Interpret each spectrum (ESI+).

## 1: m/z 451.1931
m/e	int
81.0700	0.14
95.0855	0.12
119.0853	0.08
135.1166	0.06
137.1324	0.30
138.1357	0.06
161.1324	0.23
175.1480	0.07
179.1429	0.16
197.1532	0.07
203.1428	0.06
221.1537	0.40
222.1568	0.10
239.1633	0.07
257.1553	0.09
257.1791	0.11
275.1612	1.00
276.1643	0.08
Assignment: Tentative composition C21H32NaO9+. (p = 0.63). It comes off at 254 s.
Assigned peaks: 275.1612 C15H24NaO3+ (loss of C6H8O6) | 239.1633 C14H23O3+ | 221.1537 C14H21O2+ | 203.1428 C14H19O+ | 197.1532 C12H21O2+ | 179.1429 C12H19O+ | 175.1480 C13H19+ | 161.1324 C12H17+ | 137.1324 C10H17+ | 135.1166 C10H15+ | 119.0853 C9H11+ | 95.0855 C7H11+ | 81.0700 C6H9+

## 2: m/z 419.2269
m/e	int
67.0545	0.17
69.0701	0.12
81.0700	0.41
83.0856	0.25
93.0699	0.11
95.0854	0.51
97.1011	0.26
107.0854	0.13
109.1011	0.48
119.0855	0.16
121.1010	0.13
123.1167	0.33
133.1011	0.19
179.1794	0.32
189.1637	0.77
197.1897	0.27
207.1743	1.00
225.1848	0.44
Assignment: C20H35O9+; most likely C20H34O9 as [M+H]+. No structure assigned. (p = 0.86). It comes off at 254 s.
Assigned peaks: 225.1848 C14H25O2+ (loss of C6H10O7) | 207.1743 C14H23O+ | 197.1897 C13H25O+ | 189.1637 C14H21+ | 179.1794 C13H23+ | 133.1011 C10H13+ | 123.1167 C9H15+ | 121.1010 C9H13+ | 119.0855 C9H11+ | 109.1011 C8H13+ | 107.0854 C8H11+ | 97.1011 C7H13+ | 95.0854 C7H11+ | 93.0699 C7H9+ | 83.0856 C6H11+ | 81.0700 C6H9+ | 69.0701 C5H9+ | 67.0545 C5H7+

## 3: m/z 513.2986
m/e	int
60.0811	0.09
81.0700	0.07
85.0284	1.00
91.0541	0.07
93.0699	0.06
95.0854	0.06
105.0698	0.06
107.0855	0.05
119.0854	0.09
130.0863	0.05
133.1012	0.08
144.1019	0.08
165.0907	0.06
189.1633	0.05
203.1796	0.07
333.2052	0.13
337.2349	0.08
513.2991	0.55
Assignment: Ranked ion formulas (unconfirmed): C26H45N2O6S+, score 0.58. Under C26H45N2O6S+: fragment formulas: 333.2052 C20H29O4+, 203.1796 C15H23+, 189.1633 C14H21+, 165.0907 C10H13O2+, 144.1019 C7H14NO2+, 133.1012 C10H13+, 130.0863 C6H12NO2+, 119.0854 C9H11+, 107.0855 C8H11+, 105.0698 C8H9+, 95.0854 C7H11+, 93.0699 C7H9+, 91.0541 C7H7+, 85.0284 C4H5O2+, 81.0700 C6H9+, 60.0811 C3H10N+. It comes off at 254 s.

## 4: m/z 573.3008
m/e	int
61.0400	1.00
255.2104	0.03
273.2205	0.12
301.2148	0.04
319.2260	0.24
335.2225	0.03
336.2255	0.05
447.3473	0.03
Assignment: Ranked ion formulas (unconfirmed): C27H45N2O11+, score 0.32. It comes off at 254 s.

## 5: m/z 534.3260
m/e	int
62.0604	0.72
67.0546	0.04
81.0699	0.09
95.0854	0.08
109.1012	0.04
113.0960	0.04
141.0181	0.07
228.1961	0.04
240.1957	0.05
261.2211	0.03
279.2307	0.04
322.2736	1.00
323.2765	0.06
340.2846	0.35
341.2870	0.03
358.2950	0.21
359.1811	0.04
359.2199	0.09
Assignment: C26H48NO10+; most likely C26H47NO10 as [M+H]+. No structure assigned. (p = 0.79). It comes off at 255 s.
Assigned peaks: 358.2950 C20H40NO4+ (loss of C6H8O6) | 340.2846 C20H38NO3+ (loss of C6H10O7) | 322.2736 C20H36NO2+ | 279.2307 C18H31O2+ | 240.1957 C14H26NO2+ | 228.1961 C13H26NO2+ | 141.0181 C6H5O4+ | 113.0960 C7H13O+ | 109.1012 C8H13+ | 95.0854 C7H11+ | 81.0699 C6H9+ | 62.0604 C2H8NO+

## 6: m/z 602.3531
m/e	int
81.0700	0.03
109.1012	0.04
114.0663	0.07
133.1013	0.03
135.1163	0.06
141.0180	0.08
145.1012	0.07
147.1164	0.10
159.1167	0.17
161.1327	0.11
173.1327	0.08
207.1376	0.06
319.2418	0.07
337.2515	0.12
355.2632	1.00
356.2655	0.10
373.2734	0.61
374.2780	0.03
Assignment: Composition C30H52NO11+; not identified further. It comes off at 256 s.

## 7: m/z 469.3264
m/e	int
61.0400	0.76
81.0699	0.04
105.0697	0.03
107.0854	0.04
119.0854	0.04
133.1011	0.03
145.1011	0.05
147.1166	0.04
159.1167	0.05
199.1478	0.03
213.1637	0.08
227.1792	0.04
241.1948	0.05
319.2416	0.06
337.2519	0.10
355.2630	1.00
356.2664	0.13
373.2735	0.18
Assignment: C25H45N2O6+; most likely C25H41NO6 as [M+NH4]+. No structure assigned. (p = 0.84). It comes off at 256 s.
Structure candidates for C25H41NO6 [M+NH4]+, most likely first: CC(CCC(=O)O)C1CCC2C3C(O)CC4CC(OC(N)=O)CCC4(C)C3CC(O)C12C (in silico): 0.22 | none of these: 0.78
Assigned peaks: 373.2735 C24H37O3+ (loss of CH8N2O3) | 355.2630 C24H35O2+ (loss of CH10N2O4) | 337.2519 C24H33O+ (loss of CH12N2O5) | 319.2416 C24H31+ (loss of CH14N2O6) | 241.1948 C18H25+ | 227.1792 C17H23+ | 213.1637 C16H21+ | 159.1167 C12H15+ | 147.1166 C11H15+ | 145.1011 C11H13+ | 107.0854 C8H11+

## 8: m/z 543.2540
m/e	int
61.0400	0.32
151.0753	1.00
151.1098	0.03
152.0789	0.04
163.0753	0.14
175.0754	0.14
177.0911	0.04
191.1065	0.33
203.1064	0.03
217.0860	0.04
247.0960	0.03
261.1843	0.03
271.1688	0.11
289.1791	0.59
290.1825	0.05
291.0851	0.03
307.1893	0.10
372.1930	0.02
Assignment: Ranked ion formulas (unconfirmed): C25H39N2O11+, score 0.44. It comes off at 256 s.

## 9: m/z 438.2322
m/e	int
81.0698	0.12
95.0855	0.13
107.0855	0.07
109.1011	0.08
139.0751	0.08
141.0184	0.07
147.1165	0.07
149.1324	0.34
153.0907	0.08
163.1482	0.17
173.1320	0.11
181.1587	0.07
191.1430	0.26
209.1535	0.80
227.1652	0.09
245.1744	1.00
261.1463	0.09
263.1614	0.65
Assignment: C19H36NO10+; most likely C19H32O10 as [M+NH4]+. No structure assigned. This scan alone may not settle the call. (p = 0.88). It comes off at 257 s.
Assigned peaks: 245.1744 C13H25O4+ (loss of C6H11NO6) | 209.1535 C13H21O2+ | 191.1430 C13H19O+ | 181.1587 C12H21O+ | 173.1320 C13H17+ | 163.1482 C12H19+ | 153.0907 C9H13O2+ | 149.1324 C11H17+ | 147.1165 C11H15+ | 141.0184 C6H5O4+ | 139.0751 C8H11O2+ | 109.1011 C8H13+ | 107.0855 C8H11+ | 95.0855 C7H11+ | 81.0698 C6H9+

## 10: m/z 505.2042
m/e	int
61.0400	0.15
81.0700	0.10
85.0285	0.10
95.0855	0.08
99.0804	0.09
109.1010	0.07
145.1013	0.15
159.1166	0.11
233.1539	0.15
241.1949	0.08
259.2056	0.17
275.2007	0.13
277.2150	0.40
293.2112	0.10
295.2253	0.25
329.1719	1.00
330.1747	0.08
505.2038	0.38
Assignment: C24H34NaO10+; most likely C24H34O10 as [M+Na]+. No structure assigned. (p = 0.79). It comes off at 257 s.
Assigned peaks: 505.2038 C24H34NaO10+ precursor | 329.1719 C18H26NaO4+ (loss of C6H8O6) | 293.2112 C18H29O3+ | 277.2150 C18H29O2+ | 275.2007 C18H27O2+ | 259.2056 C18H27O+ | 241.1949 C18H25+ | 233.1539 C15H21O2+ | 159.1166 C12H15+ | 145.1013 C11H13+ | 109.1010 C8H13+ | 99.0804 C6H11O+ | 95.0855 C7H11+ | 85.0285 C4H5O2+ | 81.0700 C6H9+

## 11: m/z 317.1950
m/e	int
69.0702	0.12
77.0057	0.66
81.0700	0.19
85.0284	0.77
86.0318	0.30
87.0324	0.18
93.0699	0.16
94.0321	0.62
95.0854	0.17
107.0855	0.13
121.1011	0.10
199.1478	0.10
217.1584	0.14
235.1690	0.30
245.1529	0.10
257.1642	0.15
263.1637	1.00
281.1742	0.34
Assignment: C16H29O6+; most likely C16H28O6 as [M+H]+. No structure assigned. This scan alone may not settle the call. (p = 0.76). It comes off at 257 s.
Assigned peaks: 281.1742 C16H25O4+ (loss of 2 H2O) | 263.1637 C16H23O3+ (loss of 3 H2O) | 245.1529 C16H21O2+ (loss of H8O4) | 235.1690 C15H23O2+ (loss of CH6O4) | 217.1584 C15H21O+ (loss of CH8O5) | 199.1478 C15H19+ (loss of CH10O6) | 121.1011 C9H13+ (loss of C7H16O6) | 107.0855 C8H11+ | 95.0854 C7H11+ | 93.0699 C7H9+ | 85.0284 C4H5O2+ | 81.0700 C6H9+ | 69.0702 C5H9+

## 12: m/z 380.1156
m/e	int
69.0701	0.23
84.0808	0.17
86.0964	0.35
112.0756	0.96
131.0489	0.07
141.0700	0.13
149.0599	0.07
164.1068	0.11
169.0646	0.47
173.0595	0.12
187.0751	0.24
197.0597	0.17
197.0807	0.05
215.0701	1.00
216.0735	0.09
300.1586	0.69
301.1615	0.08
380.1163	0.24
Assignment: C18H22NO6S+; most likely C18H21NO6S as [M+H]+. No structure assigned. (p = 0.72). It comes off at 259 s.
Structure candidates for C18H21NO6S [M+H]+, most likely first: O=C(C=CC=CC=Cc1ccc(OS(=O)(=O)O)c(O)c1)N1CCCCC1 (in silico): 0.05 | O=C(C=CC=CC=Cc1ccc(O)c(OS(=O)(=O)O)c1)N1CCCCC1 (in silico): 0.05 | none of these: 0.90
Assigned peaks: 380.1163 C18H22NO6S+ precursor | 300.1586 C18H22NO3+ (loss of SO3) | 215.0701 C13H11O3+ (loss of C5H11NO3S) | 197.0807 C10H13O4+ (loss of C8H9NO2S) | 197.0597 C13H9O2+ (loss of C5H13NO4S) | 187.0751 C12H11O2+ (loss of C6H11NO4S) | 173.0595 C11H9O2+ | 169.0646 C12H9O+ | 164.1068 C10H14NO+ | 149.0599 C9H9O2+ | 141.0700 C11H9+ | 131.0489 C9H7O+ | 112.0756 C6H10NO+ | 86.0964 C5H12N+ | 84.0808 C5H10N+ | 69.0701 C5H9+

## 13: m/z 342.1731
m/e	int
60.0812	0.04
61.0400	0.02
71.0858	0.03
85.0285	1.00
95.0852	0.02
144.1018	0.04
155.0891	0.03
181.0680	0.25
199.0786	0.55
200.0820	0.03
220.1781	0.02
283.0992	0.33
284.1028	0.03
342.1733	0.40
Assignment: Tentative composition C17H28NO4S+. This scan alone may not settle the call. (p = 0.89). It comes off at 260 s.
Assigned peaks: 342.1733 C17H28NO4S+ precursor | 283.0992 C14H19O4S+ (loss of C3H9N) | 199.0786 C10H15O2S+ (loss of C7H13NO2) | 181.0680 C10H13OS+ (loss of C7H15NO3) | 85.0285 C4H5O2+ | 60.0812 C3H10N+

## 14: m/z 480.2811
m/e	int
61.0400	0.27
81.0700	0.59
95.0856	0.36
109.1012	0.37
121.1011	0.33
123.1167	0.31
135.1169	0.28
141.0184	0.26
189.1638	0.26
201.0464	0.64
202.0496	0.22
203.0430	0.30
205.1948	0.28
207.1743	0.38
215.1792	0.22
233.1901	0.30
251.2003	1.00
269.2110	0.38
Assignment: Tentative composition C22H42NO10+. This scan alone may not settle the call. (p = 0.64). It comes off at 260 s.
Assigned peaks: 269.2110 C16H29O3+ | 251.2003 C16H27O2+ | 233.1901 C16H25O+ | 215.1792 C16H23+ | 207.1743 C14H23O+ | 205.1948 C15H25+ | 203.0430 C7H9NO6+• | 189.1638 C14H21+ | 141.0184 C6H5O4+ | 135.1169 C10H15+ | 123.1167 C9H15+ | 121.1011 C9H13+ | 109.1012 C8H13+ | 95.0856 C7H11+ | 81.0700 C6H9+

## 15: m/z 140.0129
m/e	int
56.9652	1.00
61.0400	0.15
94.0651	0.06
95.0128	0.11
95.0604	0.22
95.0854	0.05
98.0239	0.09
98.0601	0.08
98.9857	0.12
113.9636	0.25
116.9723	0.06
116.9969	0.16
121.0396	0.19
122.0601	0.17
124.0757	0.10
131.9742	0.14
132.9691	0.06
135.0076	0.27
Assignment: Unknown. It comes off at 260 s.

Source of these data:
Source: Homo sapiens
Mass spectrometer: Q Exactive
Method: C18 RP-UHPLC, positive mode, Q Exactive
Material: urine
Project: IIN - Seed Urine Data
Accession: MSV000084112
